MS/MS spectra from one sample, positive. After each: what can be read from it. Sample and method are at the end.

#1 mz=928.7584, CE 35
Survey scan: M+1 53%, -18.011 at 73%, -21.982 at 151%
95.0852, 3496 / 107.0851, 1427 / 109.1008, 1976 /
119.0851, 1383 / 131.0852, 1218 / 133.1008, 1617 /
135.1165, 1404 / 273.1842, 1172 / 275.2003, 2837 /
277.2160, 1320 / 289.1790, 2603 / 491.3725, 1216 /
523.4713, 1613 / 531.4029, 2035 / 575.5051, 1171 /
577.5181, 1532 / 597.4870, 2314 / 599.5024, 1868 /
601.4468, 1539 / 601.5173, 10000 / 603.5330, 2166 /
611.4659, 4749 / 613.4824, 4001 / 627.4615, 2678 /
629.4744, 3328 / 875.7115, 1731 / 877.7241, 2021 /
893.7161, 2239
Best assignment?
Ion formula probably C57H102NO8+. Observed at 568 s.
Peaks:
- m/z 875.7115 C57H95O6+
- m/z 629.4744 C39H65O6+
- m/z 627.4615 C39H63O6+
- m/z 613.4824 C39H65O5+
- m/z 611.4659 C39H63O5+
- m/z 603.5330 C39H71O4+
- m/z 601.5173 C39H69O4+
- m/z 601.4468 C37H61O6+
- m/z 599.5024 C39H67O4+
- m/z 597.4870 C39H65O4+
- m/z 577.5181 C37H69O4+
- m/z 575.5051 C40H65NO+•
- m/z 531.4029 C33H55O5+
- m/z 523.4713 C33H63O4+
- m/z 491.3725 C30H51O5+
- m/z 289.1790 C18H25O3+
- m/z 277.2160 C18H29O2+
- m/z 275.2003 C18H27O2+
- m/z 273.1842 C18H25O2+
- m/z 135.1165 C10H15+
- m/z 133.1008 C10H13+
- m/z 131.0852 C10H11+
- m/z 119.0851 C9H11+
- m/z 109.1008 C8H13+
- m/z 107.0851 C8H11+
- m/z 95.0852 C7H11+

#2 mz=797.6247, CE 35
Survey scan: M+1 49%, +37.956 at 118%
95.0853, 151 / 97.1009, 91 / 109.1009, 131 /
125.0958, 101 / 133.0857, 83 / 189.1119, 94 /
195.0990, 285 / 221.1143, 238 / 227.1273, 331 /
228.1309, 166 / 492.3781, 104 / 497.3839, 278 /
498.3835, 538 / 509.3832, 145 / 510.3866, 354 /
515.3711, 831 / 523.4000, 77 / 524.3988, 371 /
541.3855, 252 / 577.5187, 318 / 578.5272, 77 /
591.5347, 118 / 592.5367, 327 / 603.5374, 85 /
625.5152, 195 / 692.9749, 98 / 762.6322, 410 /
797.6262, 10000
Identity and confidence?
Ion formula probably C48H86NaO7+. Observed at 565 s.
Peaks:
- m/z 797.6262 C48H86NaO7+ (precursor)
- m/z 591.5347 C38H71O4+
- m/z 577.5187 C37H69O4+
- m/z 541.3855 C32H54NaO5+
- m/z 523.4000 C31H55O6+
- m/z 509.3832 C30H53O6+
- m/z 497.3839 C29H53O6+
- m/z 227.1273 C12H19O4+
- m/z 221.1143 C11H18NaO3+
- m/z 195.0990 C9H16NaO3+
- m/z 189.1119 C9H17O4+
- m/z 125.0958 C8H13O+
- m/z 109.1009 C8H13+
- m/z 97.1009 C7H13+
- m/z 95.0853 C7H11+

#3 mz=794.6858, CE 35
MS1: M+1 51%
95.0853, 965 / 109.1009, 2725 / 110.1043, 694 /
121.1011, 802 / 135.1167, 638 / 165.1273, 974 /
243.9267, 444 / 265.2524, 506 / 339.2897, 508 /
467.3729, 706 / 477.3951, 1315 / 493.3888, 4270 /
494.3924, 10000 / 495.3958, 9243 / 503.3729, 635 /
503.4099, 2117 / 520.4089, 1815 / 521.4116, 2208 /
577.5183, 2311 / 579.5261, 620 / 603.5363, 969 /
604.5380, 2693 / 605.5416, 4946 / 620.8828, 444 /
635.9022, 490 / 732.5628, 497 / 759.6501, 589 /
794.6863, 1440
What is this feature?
Ion formula probably C48H92NO7+. Observed at 566 s.

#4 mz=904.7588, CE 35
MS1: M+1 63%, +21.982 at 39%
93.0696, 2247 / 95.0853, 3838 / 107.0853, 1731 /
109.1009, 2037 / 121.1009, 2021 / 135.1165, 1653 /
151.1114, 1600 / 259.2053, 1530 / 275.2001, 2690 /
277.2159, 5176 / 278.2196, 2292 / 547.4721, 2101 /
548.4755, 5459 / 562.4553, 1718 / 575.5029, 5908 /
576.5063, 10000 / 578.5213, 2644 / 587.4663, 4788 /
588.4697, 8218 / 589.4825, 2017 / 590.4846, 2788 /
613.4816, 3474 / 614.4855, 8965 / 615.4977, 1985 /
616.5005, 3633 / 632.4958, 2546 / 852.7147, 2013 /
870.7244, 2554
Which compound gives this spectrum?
Ion formula probably C55H102NO8+. Observed at 567 s.

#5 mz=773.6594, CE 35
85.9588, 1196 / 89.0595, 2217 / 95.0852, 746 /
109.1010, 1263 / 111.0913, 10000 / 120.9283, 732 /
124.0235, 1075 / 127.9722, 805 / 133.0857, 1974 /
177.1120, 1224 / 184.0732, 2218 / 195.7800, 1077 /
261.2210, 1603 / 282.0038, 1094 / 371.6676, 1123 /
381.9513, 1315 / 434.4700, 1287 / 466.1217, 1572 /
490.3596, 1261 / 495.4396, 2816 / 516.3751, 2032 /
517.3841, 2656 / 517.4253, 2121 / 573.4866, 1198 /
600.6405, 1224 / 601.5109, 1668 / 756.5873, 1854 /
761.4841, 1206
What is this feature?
By mass alone: 133.0857 C6H13O3+, 111.0913 C6H11N2+, 109.1010 C8H13+, 95.0852 C7H11+, 89.0595 C4H9O2+. The spectrum may be mixed. Observed at 566 s.

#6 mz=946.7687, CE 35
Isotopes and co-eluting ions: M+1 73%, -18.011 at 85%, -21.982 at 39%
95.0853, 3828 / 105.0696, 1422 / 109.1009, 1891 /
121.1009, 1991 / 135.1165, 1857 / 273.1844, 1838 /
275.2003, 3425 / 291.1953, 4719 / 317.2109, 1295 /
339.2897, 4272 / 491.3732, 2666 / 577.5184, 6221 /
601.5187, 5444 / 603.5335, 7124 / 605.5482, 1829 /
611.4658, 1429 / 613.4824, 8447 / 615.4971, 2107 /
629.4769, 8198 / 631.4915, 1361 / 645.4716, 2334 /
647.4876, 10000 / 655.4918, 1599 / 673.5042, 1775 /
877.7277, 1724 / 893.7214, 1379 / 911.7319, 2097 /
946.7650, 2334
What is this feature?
Ion formula probably C57H104NO9+. Observed at 567 s.
Peaks:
- m/z 946.7650 C57H104NO9+ (precursor)
- m/z 911.7319 C57H99O8+
- m/z 893.7214 C57H97O7+
- m/z 673.5042 C41H69O7+
- m/z 647.4876 C39H67O7+
- m/z 645.4716 C39H65O7+
- m/z 631.4915 C39H67O6+
- m/z 629.4769 C39H65O6+
- m/z 615.4971 C39H67O5+
- m/z 613.4824 C39H65O5+
- m/z 605.5482 C39H73O4+
- m/z 603.5335 C39H71O4+
- m/z 601.5187 C39H69O4+
- m/z 577.5184 C37H69O4+
- m/z 491.3732 C30H51O5+
- m/z 339.2897 C21H39O3+
- m/z 317.2109 C20H29O3+
- m/z 291.1953 C18H27O3+
- m/z 275.2003 C18H27O2+
- m/z 273.1844 C18H25O2+
- m/z 135.1165 C10H15+
- m/z 121.1009 C9H13+
- m/z 109.1009 C8H13+
- m/z 105.0696 C8H9+
- m/z 95.0853 C7H11+

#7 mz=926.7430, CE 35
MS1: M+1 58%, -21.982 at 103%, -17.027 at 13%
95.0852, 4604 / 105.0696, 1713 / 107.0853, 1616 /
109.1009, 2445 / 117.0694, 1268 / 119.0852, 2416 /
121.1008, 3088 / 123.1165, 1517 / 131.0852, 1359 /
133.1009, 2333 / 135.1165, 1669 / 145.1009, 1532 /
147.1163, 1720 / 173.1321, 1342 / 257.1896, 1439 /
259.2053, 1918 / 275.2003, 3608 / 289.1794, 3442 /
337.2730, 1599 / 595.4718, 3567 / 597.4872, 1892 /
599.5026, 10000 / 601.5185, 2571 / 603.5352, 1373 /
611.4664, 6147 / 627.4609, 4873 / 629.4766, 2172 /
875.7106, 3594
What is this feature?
Ion formula probably C57H100NO8+. Observed at 564 s.
Peaks:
- m/z 629.4766 C39H65O6+
- m/z 627.4609 C39H63O6+
- m/z 611.4664 C39H63O5+
- m/z 601.5185 C39H69O4+
- m/z 599.5026 C39H67O4+
- m/z 597.4872 C39H65O4+
- m/z 595.4718 C39H63O4+
- m/z 337.2730 C21H37O3+
- m/z 289.1794 C18H25O3+
- m/z 275.2003 C18H27O2+
- m/z 259.2053 C18H27O+
- m/z 257.1896 C18H25O+
- m/z 173.1321 C13H17+
- m/z 147.1163 C11H15+
- m/z 145.1009 C11H13+
- m/z 135.1165 C10H15+
- m/z 133.1009 C10H13+
- m/z 131.0852 C10H11+
- m/z 123.1165 C9H15+
- m/z 121.1008 C9H13+
- m/z 119.0852 C9H11+
- m/z 117.0694 C9H9+
- m/z 109.1009 C8H13+
- m/z 107.0853 C8H11+
- m/z 105.0696 C8H9+
- m/z 95.0852 C7H11+

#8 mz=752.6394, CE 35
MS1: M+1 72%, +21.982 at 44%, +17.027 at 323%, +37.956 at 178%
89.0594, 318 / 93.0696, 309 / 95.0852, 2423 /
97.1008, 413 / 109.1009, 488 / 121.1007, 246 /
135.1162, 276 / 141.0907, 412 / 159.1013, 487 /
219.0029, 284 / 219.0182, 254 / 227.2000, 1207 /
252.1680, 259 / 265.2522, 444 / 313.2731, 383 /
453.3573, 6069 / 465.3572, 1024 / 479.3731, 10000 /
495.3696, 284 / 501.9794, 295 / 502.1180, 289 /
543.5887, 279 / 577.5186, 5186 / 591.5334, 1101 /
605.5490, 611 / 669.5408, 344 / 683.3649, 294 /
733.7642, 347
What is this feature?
Ion formula probably C45H86NO7+. Observed at 567 s.
Peaks:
- m/z 605.5490 C39H73O4+
- m/z 591.5334 C38H71O4+
- m/z 577.5186 C37H69O4+
- m/z 479.3731 C29H51O5+
- m/z 465.3572 C28H49O5+
- m/z 453.3573 C27H49O5+
- m/z 265.2522 C18H33O+
- m/z 227.2000 C14H27O2+
- m/z 159.1013 C8H15O3+
- m/z 141.0907 C8H13O2+
- m/z 109.1009 C8H13+
- m/z 97.1008 C7H13+
- m/z 95.0852 C7H11+

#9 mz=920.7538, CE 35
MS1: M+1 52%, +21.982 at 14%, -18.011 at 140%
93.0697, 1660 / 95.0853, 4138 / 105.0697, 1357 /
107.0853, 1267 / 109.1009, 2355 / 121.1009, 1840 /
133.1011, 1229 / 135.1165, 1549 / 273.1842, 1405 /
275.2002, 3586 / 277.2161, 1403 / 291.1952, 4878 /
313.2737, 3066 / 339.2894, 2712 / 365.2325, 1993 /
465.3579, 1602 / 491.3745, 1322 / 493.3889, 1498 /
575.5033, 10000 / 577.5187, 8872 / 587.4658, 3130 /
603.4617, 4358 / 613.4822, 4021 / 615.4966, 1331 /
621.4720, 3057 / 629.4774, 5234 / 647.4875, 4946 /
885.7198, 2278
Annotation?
Ion C55H102NO9+, likely [M+NH4]+ of C55H98O9; structure open. Likely class: Glycerolipids. Observed at 567 s.
Peaks:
- m/z 647.4875 C39H67O7+
- m/z 621.4720 C37H65O7+
- m/z 615.4966 C39H67O5+
- m/z 603.4617 C37H63O6+
- m/z 587.4658 C37H63O5+
- m/z 577.5187 C37H69O4+
- m/z 575.5033 C37H67O4+
- m/z 493.3889 C30H53O5+
- m/z 491.3745 C33H49NO2+•
- m/z 465.3579 C28H49O5+
- m/z 365.2325 C21H33O5+
- m/z 339.2894 C21H39O3+
- m/z 313.2737 C19H37O3+
- m/z 291.1952 C18H27O3+
- m/z 277.2161 C18H29O2+
- m/z 275.2002 C18H27O2+
- m/z 273.1842 C18H25O2+
- m/z 135.1165 C10H15+
- m/z 133.1011 C10H13+
- m/z 121.1009 C9H13+
- m/z 109.1009 C8H13+
- m/z 107.0853 C8H11+
- m/z 105.0697 C8H9+
- m/z 95.0853 C7H11+
- m/z 93.0697 C7H9+

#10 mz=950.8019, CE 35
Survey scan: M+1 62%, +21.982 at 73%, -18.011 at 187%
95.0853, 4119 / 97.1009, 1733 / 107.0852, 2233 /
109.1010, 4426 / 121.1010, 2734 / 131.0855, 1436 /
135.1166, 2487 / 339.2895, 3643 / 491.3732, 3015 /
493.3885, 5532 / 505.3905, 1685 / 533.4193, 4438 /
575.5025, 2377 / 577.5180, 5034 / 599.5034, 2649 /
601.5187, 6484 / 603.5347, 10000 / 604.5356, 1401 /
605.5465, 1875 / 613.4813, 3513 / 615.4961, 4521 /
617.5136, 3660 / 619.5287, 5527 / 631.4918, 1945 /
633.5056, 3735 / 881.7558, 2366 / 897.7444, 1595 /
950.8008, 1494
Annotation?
By mass alone: 135.1166 C10H15+, 131.0855 C10H11+, 121.1010 C9H13+, 109.1010 C8H13+, 107.0852 C8H11+, 97.1009 C7H13+, 95.0853 C7H11+. Observed at 567 s.

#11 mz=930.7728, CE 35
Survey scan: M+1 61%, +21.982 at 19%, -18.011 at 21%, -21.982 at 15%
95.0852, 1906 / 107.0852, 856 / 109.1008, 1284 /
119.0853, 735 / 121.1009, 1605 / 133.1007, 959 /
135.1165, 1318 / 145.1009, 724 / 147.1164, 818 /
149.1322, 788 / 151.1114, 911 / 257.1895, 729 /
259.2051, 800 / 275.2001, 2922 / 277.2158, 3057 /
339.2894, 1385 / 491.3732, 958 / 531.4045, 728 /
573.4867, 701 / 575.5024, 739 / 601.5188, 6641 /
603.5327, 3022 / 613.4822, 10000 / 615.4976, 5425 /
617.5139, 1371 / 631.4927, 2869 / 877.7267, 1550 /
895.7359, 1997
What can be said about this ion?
Ion formula probably C57H104NO8+. Observed at 567 s.
Peaks:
- m/z 895.7359 C57H99O7+
- m/z 877.7267 C57H97O6+
- m/z 631.4927 C39H67O6+
- m/z 617.5139 C39H69O5+
- m/z 615.4976 C39H67O5+
- m/z 613.4822 C39H65O5+
- m/z 603.5327 C39H71O4+
- m/z 601.5188 C39H69O4+
- m/z 575.5024 C37H67O4+
- m/z 573.4867 C37H65O4+
- m/z 531.4045 C33H55O5+
- m/z 491.3732 C30H51O5+
- m/z 339.2894 C21H39O3+
- m/z 277.2158 C18H29O2+
- m/z 275.2001 C18H27O2+
- m/z 259.2051 C18H27O+
- m/z 257.1895 C18H25O+
- m/z 151.1114 C10H15O+
- m/z 149.1322 C11H17+
- m/z 147.1164 C11H15+
- m/z 145.1009 C11H13+
- m/z 135.1165 C10H15+
- m/z 133.1007 C10H13+
- m/z 121.1009 C9H13+
- m/z 119.0853 C9H11+
- m/z 109.1008 C8H13+
- m/z 107.0852 C8H11+
- m/z 95.0852 C7H11+

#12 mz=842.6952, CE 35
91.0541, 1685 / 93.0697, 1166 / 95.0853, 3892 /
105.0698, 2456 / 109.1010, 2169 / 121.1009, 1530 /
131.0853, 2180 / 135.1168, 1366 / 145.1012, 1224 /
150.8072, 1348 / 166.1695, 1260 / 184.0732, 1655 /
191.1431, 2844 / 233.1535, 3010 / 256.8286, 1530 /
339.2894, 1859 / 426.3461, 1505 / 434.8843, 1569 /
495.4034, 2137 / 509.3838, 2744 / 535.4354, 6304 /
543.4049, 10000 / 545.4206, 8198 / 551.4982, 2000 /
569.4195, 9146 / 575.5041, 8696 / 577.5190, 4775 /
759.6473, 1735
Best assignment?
By mass alone: 145.1012 C11H13+, 135.1168 C10H15+, 131.0853 C10H11+, 121.1009 C9H13+, 109.1010 C8H13+, 105.0698 C8H9+, 95.0853 C7H11+, 93.0697 C7H9+, 91.0541 C7H7+. Observed at 565 s.

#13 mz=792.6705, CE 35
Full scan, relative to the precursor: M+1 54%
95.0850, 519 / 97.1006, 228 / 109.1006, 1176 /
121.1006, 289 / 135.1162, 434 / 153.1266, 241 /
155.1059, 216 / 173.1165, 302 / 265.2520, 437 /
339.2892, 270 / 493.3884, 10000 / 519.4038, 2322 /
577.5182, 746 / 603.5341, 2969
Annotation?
Ion formula probably C48H90NO7+. Observed at 564 s.
Peaks:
- m/z 603.5341 C39H71O4+
- m/z 577.5182 C37H69O4+
- m/z 519.4038 C32H55O5+
- m/z 493.3884 C30H53O5+
- m/z 265.2520 C18H33O+
- m/z 135.1162 C10H15+
- m/z 109.1006 C8H13+
- m/z 95.0850 C7H11+

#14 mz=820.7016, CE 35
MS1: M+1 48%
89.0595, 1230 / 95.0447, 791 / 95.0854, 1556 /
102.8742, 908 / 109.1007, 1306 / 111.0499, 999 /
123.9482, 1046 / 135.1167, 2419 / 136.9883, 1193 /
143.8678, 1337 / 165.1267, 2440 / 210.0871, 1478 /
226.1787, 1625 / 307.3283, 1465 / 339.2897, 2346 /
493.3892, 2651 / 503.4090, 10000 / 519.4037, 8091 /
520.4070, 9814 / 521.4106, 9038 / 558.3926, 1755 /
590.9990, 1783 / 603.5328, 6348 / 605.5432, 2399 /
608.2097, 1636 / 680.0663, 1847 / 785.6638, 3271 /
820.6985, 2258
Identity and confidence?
Ion formula probably C50H94NO7+. Observed at 568 s.
Peaks:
- m/z 820.6985 C50H94NO7+ (precursor)
- m/z 785.6638 C50H89O6+
- m/z 603.5328 C39H71O4+
- m/z 519.4037 C32H55O5+
- m/z 503.4090 C32H55O4+
- m/z 493.3892 C30H53O5+
- m/z 339.2897 C21H39O3+
- m/z 226.1787 C13H24NO2+
- m/z 165.1267 C11H17O+
- m/z 135.1167 C10H15+
- m/z 109.1007 C8H13+
- m/z 95.0854 C7H11+

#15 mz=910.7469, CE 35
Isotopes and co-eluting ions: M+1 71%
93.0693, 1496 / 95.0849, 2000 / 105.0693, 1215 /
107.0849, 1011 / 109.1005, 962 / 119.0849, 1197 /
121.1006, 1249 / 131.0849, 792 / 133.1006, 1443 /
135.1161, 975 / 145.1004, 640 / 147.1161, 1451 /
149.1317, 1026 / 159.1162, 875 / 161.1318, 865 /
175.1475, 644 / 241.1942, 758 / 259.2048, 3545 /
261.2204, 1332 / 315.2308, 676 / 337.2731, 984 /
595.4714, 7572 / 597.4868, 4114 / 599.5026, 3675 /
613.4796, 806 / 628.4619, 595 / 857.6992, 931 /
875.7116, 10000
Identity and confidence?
Ion C57H100NO7+, likely [M+NH4]+ of C57H96O7; structure open. Likely class: Glycerolipids. Observed at 567 s.
Peaks:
- m/z 875.7116 C57H95O6+
- m/z 857.6992 C57H93O5+
- m/z 613.4796 C39H65O5+
- m/z 599.5026 C39H67O4+
- m/z 597.4868 C39H65O4+
- m/z 595.4714 C39H63O4+
- m/z 337.2731 C21H37O3+
- m/z 315.2308 C21H31O2+
- m/z 261.2204 C18H29O+
- m/z 259.2048 C18H27O+
- m/z 241.1942 C18H25+
- m/z 175.1475 C13H19+
- m/z 161.1318 C12H17+
- m/z 159.1162 C12H15+
- m/z 149.1317 C11H17+
- m/z 147.1161 C11H15+
- m/z 145.1004 C11H13+
- m/z 135.1161 C10H15+
- m/z 133.1006 C10H13+
- m/z 131.0849 C10H11+
- m/z 121.1006 C9H13+
- m/z 119.0849 C9H11+
- m/z 109.1005 C8H13+
- m/z 107.0849 C8H11+
- m/z 105.0693 C8H9+
- m/z 95.0849 C7H11+
- m/z 93.0693 C7H9+

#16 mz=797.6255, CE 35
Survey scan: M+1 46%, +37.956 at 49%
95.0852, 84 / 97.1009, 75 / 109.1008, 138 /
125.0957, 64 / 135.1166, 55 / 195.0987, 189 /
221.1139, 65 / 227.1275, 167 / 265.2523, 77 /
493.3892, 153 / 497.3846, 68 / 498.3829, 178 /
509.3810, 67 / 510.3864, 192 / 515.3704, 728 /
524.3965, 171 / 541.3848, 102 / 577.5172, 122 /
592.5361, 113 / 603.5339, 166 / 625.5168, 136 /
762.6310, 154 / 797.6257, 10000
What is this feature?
Ion formula probably C48H86NaO7+. Observed at 568 s.
Peaks:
- m/z 797.6257 C48H86NaO7+ (precursor)
- m/z 603.5339 C39H71O4+
- m/z 541.3848 C32H54NaO5+
- m/z 493.3892 C30H53O5+
- m/z 265.2523 C18H33O+
- m/z 227.1275 C12H19O4+
- m/z 221.1139 C11H18NaO3+
- m/z 195.0987 C9H16NaO3+
- m/z 135.1166 C10H15+
- m/z 125.0957 C8H13O+
- m/z 109.1008 C8H13+
- m/z 97.1009 C7H13+
- m/z 95.0852 C7H11+

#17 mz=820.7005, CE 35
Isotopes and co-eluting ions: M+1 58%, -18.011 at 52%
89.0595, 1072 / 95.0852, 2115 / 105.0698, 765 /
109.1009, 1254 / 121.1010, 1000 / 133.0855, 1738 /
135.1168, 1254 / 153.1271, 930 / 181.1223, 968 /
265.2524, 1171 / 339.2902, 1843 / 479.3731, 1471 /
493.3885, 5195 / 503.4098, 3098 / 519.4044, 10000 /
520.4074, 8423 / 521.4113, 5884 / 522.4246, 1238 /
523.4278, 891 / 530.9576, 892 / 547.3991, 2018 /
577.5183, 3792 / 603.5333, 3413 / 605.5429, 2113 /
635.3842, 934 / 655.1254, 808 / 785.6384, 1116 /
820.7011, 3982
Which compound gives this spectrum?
Ion C50H94NO7+, likely [M+NH4]+ of C50H90O7; structure open. Likely class: Glycerolipids. Observed at 565 s.
Peaks:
- m/z 820.7011 C50H94NO7+ (precursor)
- m/z 603.5333 C39H71O4+
- m/z 577.5183 C37H69O4+
- m/z 522.4246 C32H58O5+•
- m/z 519.4044 C32H55O5+
- m/z 503.4098 C32H55O4+
- m/z 493.3885 C30H53O5+
- m/z 479.3731 C29H51O5+
- m/z 339.2902 C24H37N+•
- m/z 265.2524 C18H33O+
- m/z 181.1223 C11H17O2+
- m/z 153.1271 C10H17O+
- m/z 135.1168 C10H15+
- m/z 121.1010 C9H13+
- m/z 109.1009 C8H13+
- m/z 105.0698 C8H9+
- m/z 95.0852 C7H11+

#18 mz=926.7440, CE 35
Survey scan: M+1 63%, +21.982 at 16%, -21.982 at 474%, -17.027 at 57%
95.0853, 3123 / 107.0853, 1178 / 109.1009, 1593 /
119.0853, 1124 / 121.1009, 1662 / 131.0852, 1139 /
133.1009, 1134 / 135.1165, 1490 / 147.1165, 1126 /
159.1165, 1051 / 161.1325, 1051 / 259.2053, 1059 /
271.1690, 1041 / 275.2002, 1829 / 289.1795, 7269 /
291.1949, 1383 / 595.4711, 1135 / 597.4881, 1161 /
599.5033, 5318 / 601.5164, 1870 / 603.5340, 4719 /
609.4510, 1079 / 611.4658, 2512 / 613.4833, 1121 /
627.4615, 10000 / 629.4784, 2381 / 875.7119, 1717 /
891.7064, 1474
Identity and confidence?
Ion formula probably C57H100NO8+. Observed at 568 s.
Peaks:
- m/z 891.7064 C57H95O7+
- m/z 629.4784 C39H65O6+
- m/z 627.4615 C39H63O6+
- m/z 613.4833 C39H65O5+
- m/z 611.4658 C39H63O5+
- m/z 609.4510 C39H61O5+
- m/z 603.5340 C39H71O4+
- m/z 601.5164 C39H69O4+
- m/z 599.5033 C39H67O4+
- m/z 597.4881 C39H65O4+
- m/z 595.4711 C39H63O4+
- m/z 291.1949 C18H27O3+
- m/z 289.1795 C18H25O3+
- m/z 275.2002 C18H27O2+
- m/z 271.1690 C18H23O2+
- m/z 259.2053 C18H27O+
- m/z 161.1325 C12H17+
- m/z 159.1165 C12H15+
- m/z 147.1165 C11H15+
- m/z 135.1165 C10H15+
- m/z 133.1009 C10H13+
- m/z 131.0852 C10H11+
- m/z 121.1009 C9H13+
- m/z 119.0853 C9H11+
- m/z 109.1009 C8H13+
- m/z 107.0853 C8H11+
- m/z 95.0853 C7H11+

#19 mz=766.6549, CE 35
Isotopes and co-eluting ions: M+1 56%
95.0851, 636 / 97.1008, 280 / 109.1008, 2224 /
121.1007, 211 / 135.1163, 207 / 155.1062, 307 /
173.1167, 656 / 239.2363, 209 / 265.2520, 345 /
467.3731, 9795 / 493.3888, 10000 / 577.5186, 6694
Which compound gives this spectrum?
Ion formula probably C46H88NO7+. Observed at 565 s.
Peaks:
- m/z 577.5186 C37H69O4+
- m/z 493.3888 C30H53O5+
- m/z 467.3731 C28H51O5+
- m/z 173.1167 C9H17O3+
- m/z 109.1008 C8H13+
- m/z 95.0851 C7H11+

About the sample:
Species: Homo sapiens
Mass spectrometer: Obitrap ID-X Tribrid
Study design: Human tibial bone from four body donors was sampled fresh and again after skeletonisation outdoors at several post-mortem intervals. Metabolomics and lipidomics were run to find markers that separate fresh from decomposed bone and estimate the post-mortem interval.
This injection: clinical group: deceased body donor; decomposition stage: Fresh; material: tibial bone; time: 2-10 days (fresh, pre-placement); method: reversed-phase C18, positive ESI, lipidomics
Data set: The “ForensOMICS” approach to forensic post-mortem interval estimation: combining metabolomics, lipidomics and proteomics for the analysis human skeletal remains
